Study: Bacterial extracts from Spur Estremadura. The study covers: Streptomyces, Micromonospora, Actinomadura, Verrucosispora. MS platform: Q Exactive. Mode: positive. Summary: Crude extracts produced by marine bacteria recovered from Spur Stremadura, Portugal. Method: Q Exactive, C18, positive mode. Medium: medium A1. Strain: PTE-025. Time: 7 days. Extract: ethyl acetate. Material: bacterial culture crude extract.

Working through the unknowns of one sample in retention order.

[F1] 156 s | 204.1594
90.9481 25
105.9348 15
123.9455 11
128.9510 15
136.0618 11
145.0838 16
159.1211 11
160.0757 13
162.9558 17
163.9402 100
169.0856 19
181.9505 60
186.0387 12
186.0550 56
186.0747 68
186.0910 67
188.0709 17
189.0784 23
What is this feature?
Tentative composition C10H22NO3+.

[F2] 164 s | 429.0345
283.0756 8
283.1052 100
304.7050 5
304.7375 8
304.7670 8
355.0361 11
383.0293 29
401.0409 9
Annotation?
Neutral losses: CH2O2 to 383.0293, C2H2O3 to 355.0361. Formula: undetermined. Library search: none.

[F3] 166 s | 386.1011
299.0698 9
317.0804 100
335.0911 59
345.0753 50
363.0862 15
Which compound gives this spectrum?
Formula candidates: C21H17NNaO5+ (70% of fragment height); C16H21NO8P+ (70% of fragment height). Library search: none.

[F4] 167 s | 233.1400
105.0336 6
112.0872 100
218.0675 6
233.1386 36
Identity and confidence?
Formula candidates: C12H17N4O+ (61% of fragment height). If C12H17N4O+: fragments: 112.0872 C5H10N3+, 105.0336 C7H5O+. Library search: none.

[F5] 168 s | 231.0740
144.0807 100 C10H10N+ (loss of H2NNaO3)
214.1224 4
231.0739 59 precursor
What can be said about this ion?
C10H12N2NaO3+; most likely C10H12N2O3 as [M+Na]+. No structure assigned. This ion alone may not settle the call.

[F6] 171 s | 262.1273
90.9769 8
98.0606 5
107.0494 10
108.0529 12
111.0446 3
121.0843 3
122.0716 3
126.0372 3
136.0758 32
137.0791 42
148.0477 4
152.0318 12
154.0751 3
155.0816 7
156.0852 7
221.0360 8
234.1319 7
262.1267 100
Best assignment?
Tentative composition C14H17N2O3+. What was isolated is the M+1 isotope of that ion.

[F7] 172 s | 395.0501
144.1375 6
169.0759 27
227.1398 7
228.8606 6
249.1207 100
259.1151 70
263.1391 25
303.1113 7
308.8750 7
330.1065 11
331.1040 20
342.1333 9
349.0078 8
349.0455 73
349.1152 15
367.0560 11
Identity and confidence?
Neutral losses: CO to 367.0560, CH2O2 to 349.0455. Formula: undetermined. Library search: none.

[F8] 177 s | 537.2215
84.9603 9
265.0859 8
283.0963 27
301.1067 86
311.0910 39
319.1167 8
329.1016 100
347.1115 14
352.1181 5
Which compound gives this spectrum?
Formula candidates: C27H34N2NaO8+ (89% of fragment height). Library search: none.

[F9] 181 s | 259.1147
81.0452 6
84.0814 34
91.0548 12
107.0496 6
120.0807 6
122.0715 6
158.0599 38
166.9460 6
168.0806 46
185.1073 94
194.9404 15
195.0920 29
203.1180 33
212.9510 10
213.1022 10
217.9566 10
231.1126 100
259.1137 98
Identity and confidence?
Small ions: 120.0807 C8H10N+, 107.0496 C7H7O+, 91.0548 C7H7+. Formula: undetermined. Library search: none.

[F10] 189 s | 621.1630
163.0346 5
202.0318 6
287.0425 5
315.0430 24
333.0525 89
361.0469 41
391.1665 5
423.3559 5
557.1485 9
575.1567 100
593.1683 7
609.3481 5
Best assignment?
Neutral losses: CH2O2 to 575.1567. Formula candidates: C36H26N2NaO7+ (91% of fragment height). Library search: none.

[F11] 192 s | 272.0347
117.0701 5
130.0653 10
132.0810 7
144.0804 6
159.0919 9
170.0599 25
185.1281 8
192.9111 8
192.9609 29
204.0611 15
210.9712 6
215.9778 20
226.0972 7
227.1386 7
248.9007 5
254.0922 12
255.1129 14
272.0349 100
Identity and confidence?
Tentative composition C12H11NNaO3S+. This ion alone may not settle the call.

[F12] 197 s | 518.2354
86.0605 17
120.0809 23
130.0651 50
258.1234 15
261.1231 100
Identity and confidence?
Small ions: 130.0651 C9H8N+, 120.0809 C8H10N+, 86.0605 C4H8NO+. Formula: undetermined. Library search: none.

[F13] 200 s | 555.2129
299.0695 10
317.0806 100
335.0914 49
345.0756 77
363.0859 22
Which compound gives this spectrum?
Formula candidates: C32H31N2O7+ (88% of fragment height). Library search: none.

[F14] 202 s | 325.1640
83.0861 6 C6H11+
109.0651 11 C7H9O+
111.0806 13 C7H11O+
113.0598 9 C6H9O2+
121.0650 13 C8H9O+
123.0443 28 C7H7O2+
139.0753 50 C8H11O2+
151.0753 100 C9H11O2+
157.0860 49 C8H13O3+
161.0597 16 C10H9O2+
163.0753 39 C10H11O2+
175.0755 10 C11H11O2+
187.0751 8
215.1065 6 C14H15O2+
243.1376 12 C16H19O2+ (loss of CH6O4)
271.1325 15 C17H19O3+ (loss of 3 H2O)
284.1092 6
289.1432 16 C17H21O4+ (loss of 2 H2O)
Which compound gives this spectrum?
Tentative composition C17H25O6+.

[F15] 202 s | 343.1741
83.0860 8 C6H11+
85.0653 7 C5H9O+
93.0703 9 C7H9+
109.0650 16 C7H9O+
111.0806 19 C7H11O+
113.0599 14 C6H9O2+
121.0649 16 C8H9O+
123.0441 19 C7H7O2+
139.0753 73 C8H11O2+
151.0753 83 C9H11O2+
157.0858 100 C8H13O3+
161.0596 11 C10H9O2+
163.0751 21 C10H11O2+
175.0752 7 C11H11O2+
175.0963 9 C8H15O4+
243.1378 9 C16H19O2+
271.1324 12 C17H19O3+ (loss of H8O4)
289.1429 19 C17H21O4+ (loss of 3 H2O)
What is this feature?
Tentative composition C17H27O7+.

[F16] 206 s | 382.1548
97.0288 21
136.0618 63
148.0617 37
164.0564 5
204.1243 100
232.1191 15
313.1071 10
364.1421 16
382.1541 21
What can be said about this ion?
Small ions: 97.0288 C5H5O2+. Formula: undetermined. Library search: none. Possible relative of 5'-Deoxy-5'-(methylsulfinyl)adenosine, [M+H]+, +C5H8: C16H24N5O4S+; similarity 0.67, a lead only.

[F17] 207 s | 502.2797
79.0547 9 C6H7+
81.0704 10 C6H9+
91.0545 11 C7H7+
93.0700 7 C7H9+
95.0496 9 C6H7O+
100.0759 11 C5H10NO+
105.0703 13 C8H9+
119.0858 17 C9H11+
121.0649 8 C8H9O+
126.0549 8 C6H8NO2+
131.0856 12 C10H11+
152.0703 29 C8H10NO2+
155.0850 8 C12H11+
178.0860 27 C10H12NO2+
196.0967 31 C10H14NO3+
466.2571 16 C28H36NO5+ (loss of 2 H2O)
484.2681 12 C28H38NO6+ (loss of H2O)
502.2795 100 precursor
What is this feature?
C28H40NO7+; most likely C28H39NO7 as [M+H]+. No structure assigned.

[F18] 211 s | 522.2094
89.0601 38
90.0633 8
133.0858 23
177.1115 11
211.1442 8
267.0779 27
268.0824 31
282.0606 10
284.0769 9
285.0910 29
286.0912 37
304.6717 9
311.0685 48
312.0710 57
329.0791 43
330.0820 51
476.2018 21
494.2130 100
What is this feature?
Neutral losses: CO to 494.2130. Small ions: 89.0601 C4H9O2+. Formula candidates: C25H36N3O5S2+ (94% of fragment height). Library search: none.

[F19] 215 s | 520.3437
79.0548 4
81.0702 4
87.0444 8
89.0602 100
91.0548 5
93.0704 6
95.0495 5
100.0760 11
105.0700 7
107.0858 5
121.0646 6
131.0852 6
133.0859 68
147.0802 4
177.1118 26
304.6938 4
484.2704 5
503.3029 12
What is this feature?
Small ions: 131.0852 C10H11+, 105.0700 C8H9+, 100.0760 C5H10NO+, 93.0704 C7H9+, 91.0548 C7H7+, 89.0602 C4H9O2+, 87.0444 C4H7O2+. Formula: undetermined. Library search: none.

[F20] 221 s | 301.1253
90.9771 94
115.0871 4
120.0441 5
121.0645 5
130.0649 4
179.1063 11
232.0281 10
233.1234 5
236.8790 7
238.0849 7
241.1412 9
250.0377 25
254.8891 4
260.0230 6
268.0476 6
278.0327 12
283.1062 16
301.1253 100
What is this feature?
Tentative composition C12H22NaO7+. This ion alone may not settle the call. Much of the strong signal is not assigned to this ion.

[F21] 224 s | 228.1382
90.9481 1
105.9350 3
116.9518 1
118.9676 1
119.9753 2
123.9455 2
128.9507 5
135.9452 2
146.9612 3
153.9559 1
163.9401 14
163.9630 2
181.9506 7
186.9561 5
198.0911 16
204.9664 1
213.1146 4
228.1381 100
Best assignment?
C15H18NO+; most likely C15H17NO as [M+H]+. No structure assigned.

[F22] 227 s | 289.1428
90.9769 19
161.0595 100 C10H9O2+
162.0674 9
163.0751 44 C10H11O2+
164.1069 15
174.0912 11
175.0752 49 C11H11O2+
187.0751 47 C12H11O2+
195.0762 9
196.0795 12
201.0908 25 C13H13O2+ (loss of C4H8O2)
211.0750 10 C14H11O2+ (loss of C3H10O2)
213.0906 27 C14H13O2+ (loss of C3H8O2)
215.1064 35 C14H15O2+ (loss of C3H6O2)
243.1358 51
253.1218 22 C17H17O2+ (loss of 2 H2O)
271.1350 61
289.1422 69 precursor
What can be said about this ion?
C17H21O4+; most likely C17H20O4 as [M+H]+. No structure assigned.

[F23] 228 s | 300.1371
83.0496 4 C5H7O+
113.0713 4 C5H9N2O+
120.0811 5 C8H10N+
129.0547 6 C6H9O3+
130.0650 13 C9H8N+
139.0863 18 C7H11N2O+
146.0594 7 C9H8NO+
153.0660 8 C7H9N2O2+
155.0813 21 C7H11N2O2+
157.0760 19 C10H9N2+
163.0387 13 C9H7O3+
164.0421 16
167.0814 18 C8H11N2O2+
175.0865 33 C10H11N2O+
211.0967 4
254.1284 21 C15H16N3O+ (loss of CH2O2)
282.1234 94 C16H16N3O2+ (loss of H2O)
300.1344 100 precursor
Annotation?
C16H18N3O3+; most likely C16H17N3O3 as [M+H]+. No structure assigned.
Chance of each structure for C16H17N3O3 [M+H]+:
  O=C1C2CC3(O)c4ccccc4NC3N2C(=O)C2CCCN12 10%
  none of these 90%

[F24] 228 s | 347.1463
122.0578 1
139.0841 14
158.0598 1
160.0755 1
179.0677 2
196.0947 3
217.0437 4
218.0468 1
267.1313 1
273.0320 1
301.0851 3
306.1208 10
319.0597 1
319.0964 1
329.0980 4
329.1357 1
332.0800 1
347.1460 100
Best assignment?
Composition C17H24NaO6+; not identified further. This ion alone may not settle the call.

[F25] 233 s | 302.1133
119.0605 12 C7H7N2+
120.0444 16 C7H6NO+
121.0284 5 C7H5O2+
122.0601 4 C7H8NO+
135.0552 27 C7H7N2O+
137.0470 3
138.0548 20 C7H8NO2+
147.0550 7 C8H7N2O+
149.0707 13 C8H9N2O+
150.0548 53 C8H8NO2+
152.0703 6 C8H10NO2+
153.0782 40 C8H11NO2+•
165.0656 57 C8H9N2O2+
226.0858 5 C14H12NO2+ (loss of CH4N2O2)
256.0964 7
267.0759 4 C15H11N2O3+ (loss of H2O + NH3)
284.1387 3
302.1130 100 precursor
Identity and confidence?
[M+H]+ of C15H15N3O4; a weak lead is Cc1ncc(CO)c(C=NNc2ccc(C(=O)O)cc2)c1O or something close to it. Class: Pyridines and derivatives.
Chance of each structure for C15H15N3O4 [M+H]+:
  Cc1ncc(CO)c(C=NNc2ccc(C(=O)O)cc2)c1O 33%
  Cc1ncc(CO)c(C=NN=Cc2ccc(O)c(O)c2)c1O 10%
  Cc1ncc(CO)c(C=NNC(=O)c2ccc(O)cc2)c1O 8%
  none of these 49%
